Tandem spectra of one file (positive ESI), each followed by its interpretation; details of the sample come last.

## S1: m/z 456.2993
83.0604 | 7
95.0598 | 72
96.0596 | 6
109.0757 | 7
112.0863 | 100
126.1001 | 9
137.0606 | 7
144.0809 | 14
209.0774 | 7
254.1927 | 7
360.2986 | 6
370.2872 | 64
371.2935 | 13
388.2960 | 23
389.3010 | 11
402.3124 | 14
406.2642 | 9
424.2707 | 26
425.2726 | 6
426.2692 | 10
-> Losses from the precursor: CH4O to 424.2707. Low-mass fragments fit 144.0809 C10H10N+, 112.0863 C5H10N3+, 109.0757 C6H9N2+, 95.0598 C5H7N2+, 83.0604 C4H7N2+. No formula scored well. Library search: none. Retention time: 324 s.

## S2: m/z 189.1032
79.0555 | 4
91.0543 | 11 (C7H7+ (loss of C4H6N2O))
115.0545 | 7 (C9H7+ (loss of C2H6N2O))
117.0678 | 11
127.0533 | 7 (C10H7+ (loss of CH6N2O))
128.0602 | 5
129.0580 | 4
143.0733 | 24 (C10H9N+•)
144.0806 | 100 (C10H10N+ (loss of CH3NO))
145.0837 | 13
155.0608 | 4 (C10H7N2+ (loss of CH6O))
-> Tentatively N-[2-(1H-indol-3-yl)ethyl]formamide, O=CNCCc1c[nH]c2ccccc12 (C11H12N2O, [M+H]+). Class: Indoles and derivatives. Confidence 0.54. Retention time: 247 s.
Candidates for C11H12N2O [M+H]+, with the chance of each: N-[2-(1H-indol-3-yl)ethyl]formamide, O=CNCCc1c[nH]c2ccccc12 54%; N-[1-(1H-indol-3-yl)ethyl]formamide, CC(NC=O)c1c[nH]c2ccccc12 6%; something else 40%

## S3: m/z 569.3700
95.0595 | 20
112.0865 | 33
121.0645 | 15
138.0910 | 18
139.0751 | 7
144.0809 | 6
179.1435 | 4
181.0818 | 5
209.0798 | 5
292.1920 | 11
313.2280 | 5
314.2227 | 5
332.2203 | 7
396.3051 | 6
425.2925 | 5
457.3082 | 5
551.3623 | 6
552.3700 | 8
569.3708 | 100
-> Low-mass fragments fit 144.0809 C10H10N+, 138.0910 C8H12NO+, 121.0645 C8H9O+, 112.0865 C5H10N3+. No formula scored well. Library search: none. Retention time: 316 s.

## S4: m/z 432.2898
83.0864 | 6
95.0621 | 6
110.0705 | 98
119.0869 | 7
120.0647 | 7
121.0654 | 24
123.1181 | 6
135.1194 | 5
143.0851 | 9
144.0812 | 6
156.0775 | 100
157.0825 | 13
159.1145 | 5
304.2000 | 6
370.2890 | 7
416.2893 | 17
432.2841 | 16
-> Low-mass fragments fit 144.0812 C10H10N+, 143.0851 C11H11+, 120.0647 C4H10NO3+, 110.0705 C5H8N3+. No formula scored well. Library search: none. Retention time: 326 s.

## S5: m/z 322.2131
95.0601 | 5 (C5H7N2+)
107.0604 | 10 (C6H7N2+)
109.0758 | 9 (C6H9N2+)
119.0603 | 4 (C7H7N2+)
122.0697 | 12
136.0865 | 100 (C7H10N3+ (loss of C10H18O3))
137.0713 | 6 (C7H9N2O+ (loss of C10H19NO2))
137.0888 | 11
148.0858 | 9 (C8H10N3+ (loss of C9H18O3))
286.1928 | 4
304.1993 | 13
322.2115 | 13 (C17H28N3O3+ precursor)
-> Likely formula C17H27N3O3 ([M+H]+, ion C17H28N3O3+). Confidence 0.88. Retention time: 197 s.

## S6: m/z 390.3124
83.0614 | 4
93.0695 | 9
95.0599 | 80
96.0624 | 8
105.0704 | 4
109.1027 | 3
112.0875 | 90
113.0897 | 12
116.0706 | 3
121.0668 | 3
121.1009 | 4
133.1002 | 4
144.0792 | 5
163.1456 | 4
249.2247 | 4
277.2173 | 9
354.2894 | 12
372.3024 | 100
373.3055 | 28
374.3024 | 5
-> Losses from the precursor: 2 H2O to 354.2894. Low-mass fragments fit 95.0599 C5H7N2+, 93.0695 C7H9+. No formula scored well. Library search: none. Retention time: 332 s.

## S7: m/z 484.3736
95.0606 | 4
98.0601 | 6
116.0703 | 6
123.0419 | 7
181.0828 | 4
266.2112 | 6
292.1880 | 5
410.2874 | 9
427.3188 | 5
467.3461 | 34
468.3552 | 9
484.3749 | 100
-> Losses from the precursor: NH3 to 467.3461. Ranked ion formulas (unconfirmed): C26H50N3O5+ (score 0.63, explains 76%). If C26H50N3O5+: assigned ions: 467.3461 C26H47N2O5+, 266.2112 C16H28NO2+, 116.0703 C5H10NO2+, 98.0601 C5H8NO+, 95.0606 C5H7N2+. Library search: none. Retention time: 273 s.

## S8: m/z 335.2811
88.1124 | 6 (C5H14N+)
95.0601 | 39 (C5H7N2+)
107.0613 | 23
112.0864 | 21 (C5H10N3+)
121.0754 | 12 (C7H9N2+)
133.0749 | 12 (C8H9N2+)
203.1528 | 7
218.1660 | 22 (C15H22O+•)
219.1493 | 60 (C13H19N2O+ (loss of C6H16N2))
220.1525 | 11
230.1662 | 22 (C16H22O+•)
231.1488 | 65
232.1518 | 11
248.1768 | 18
288.2419 | 28 (C18H30N3+ (loss of CH5NO))
300.2463 | 13
306.2552 | 97
307.2596 | 15
317.2709 | 6 (C19H33N4+ (loss of H2O))
318.2531 | 47 (C19H32N3O+ (loss of NH3))
319.2561 | 11
335.2813 | 100 (C19H35N4O+ precursor)
-> Best ion formula, uncertain: C19H35N4O+. Confidence 0.54. Retention time: 203 s.

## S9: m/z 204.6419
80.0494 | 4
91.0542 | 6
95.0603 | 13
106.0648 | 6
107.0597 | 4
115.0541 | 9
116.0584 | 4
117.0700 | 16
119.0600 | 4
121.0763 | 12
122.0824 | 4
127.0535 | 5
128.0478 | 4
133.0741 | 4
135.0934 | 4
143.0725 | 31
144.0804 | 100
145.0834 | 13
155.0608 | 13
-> No formula scored well. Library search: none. Retention time: 213 s.

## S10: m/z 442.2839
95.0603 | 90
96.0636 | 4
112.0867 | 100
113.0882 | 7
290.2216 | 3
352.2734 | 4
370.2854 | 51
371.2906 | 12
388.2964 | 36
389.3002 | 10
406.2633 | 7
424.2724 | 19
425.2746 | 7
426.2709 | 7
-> Losses from the precursor: H2O to 424.2724. Low-mass fragments fit 112.0867 C5H10N3+, 95.0603 C5H7N2+. No formula scored well. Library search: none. Retention time: 294 s.

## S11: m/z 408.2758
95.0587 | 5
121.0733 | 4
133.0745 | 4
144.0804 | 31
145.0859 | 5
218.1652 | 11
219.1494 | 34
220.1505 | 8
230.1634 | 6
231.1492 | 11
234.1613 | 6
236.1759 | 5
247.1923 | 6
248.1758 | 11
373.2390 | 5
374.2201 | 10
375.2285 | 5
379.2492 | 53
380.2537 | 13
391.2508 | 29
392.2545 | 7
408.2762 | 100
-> Low-mass fragments fit 144.0804 C10H10N+. No formula scored well. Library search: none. Retention time: 212 s.

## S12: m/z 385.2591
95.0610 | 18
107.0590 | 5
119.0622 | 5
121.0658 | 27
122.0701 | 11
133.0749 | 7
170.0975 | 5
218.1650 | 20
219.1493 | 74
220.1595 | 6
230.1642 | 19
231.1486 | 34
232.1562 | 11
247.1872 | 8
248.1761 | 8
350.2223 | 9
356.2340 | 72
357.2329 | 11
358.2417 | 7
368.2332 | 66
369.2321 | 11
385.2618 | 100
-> Losses from the precursor: H2O + NH3 to 350.2223. Ranked ion formulas (unconfirmed): C22H33N4O2+ (score 0.69, explains 59%). Top candidate: [M+H]+ of C22H32N4O2. If C22H33N4O2+: fragment formulas: 368.2332 C22H30N3O2+, 356.2340 C21H30N3O2+, 350.2223 C22H28N3O+, 248.1761 C14H22N3O+, 231.1486 C14H19N2O+, 230.1642 C14H20N3+, 219.1493 C13H19N2O+, 218.1650 C13H20N3+, 133.0749 C8H9N2+, 95.0610 C5H7N2+. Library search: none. Retention time: 173 s.

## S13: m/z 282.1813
95.0600 | 100 (C5H7N2+ (loss of C9H17NO3))
96.0629 | 5
112.0861 | 54 (C5H10N3+ (loss of C9H14O3))
264.1680 | 5
266.1824 | 4
282.1836 | 14 (C14H24N3O3+ precursor)
-> Best ion formula, uncertain: C14H24N3O3+. Confidence 0.76. Retention time: 186 s.

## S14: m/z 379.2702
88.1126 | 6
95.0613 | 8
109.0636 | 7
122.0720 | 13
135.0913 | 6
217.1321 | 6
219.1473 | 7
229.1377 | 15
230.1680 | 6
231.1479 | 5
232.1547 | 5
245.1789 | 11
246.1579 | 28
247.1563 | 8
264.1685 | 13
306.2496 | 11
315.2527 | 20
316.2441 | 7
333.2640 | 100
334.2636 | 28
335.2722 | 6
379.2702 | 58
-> Losses from the precursor: CH2O2 to 333.2640, CH2O2 + H2O to 315.2527. Low-mass fragments fit 135.0913 C8H11N2+, 88.1126 C5H14N+. Ranked ion formulas (unconfirmed): C19H39O7+ (score 0.19, explains 25%); C20H35N4O3+ (score 0.17, explains 40%). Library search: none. Retention time: 214 s.

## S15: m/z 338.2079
95.0604 | 100 (C5H7N2+)
96.0663 | 6
108.0663 | 4
112.0871 | 89 (C5H10N3+)
218.1647 | 4
219.1504 | 10
220.1554 | 16
230.1642 | 5 (C14H20N3+ (loss of C3H8O4))
231.1667 | 7
232.1525 | 7
288.2412 | 4
289.2506 | 4
302.1880 | 4
306.2554 | 9
307.2577 | 17
319.2561 | 7
320.1970 | 25 (C17H26N3O3+ (loss of H2O))
320.2565 | 5
321.1923 | 3
336.2833 | 17
338.2088 | 7 (C17H28N3O4+ precursor)
-> Likely formula C17H27N3O4 ([M+H]+, ion C17H28N3O4+). Confidence 0.90. Retention time: 202 s.

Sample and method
Mass spectrometer: maXis
Preparation in this study: Fatty acids chemically coupled to amines; crude mixtures analysed by LC-MS/MS on a Bruker maXis Q-ToF in positive mode, Kinetex polar C18 column, water/acetonitrile with 0.1% formic acid gradient.
Run type: standard
Material: synthetic N-acyl amide mixture from C18:2 fatty acid
Method: LC-MS/MS positive mode, maXis Q-ToF
Data set: Synthetic mixtures of acyl amides
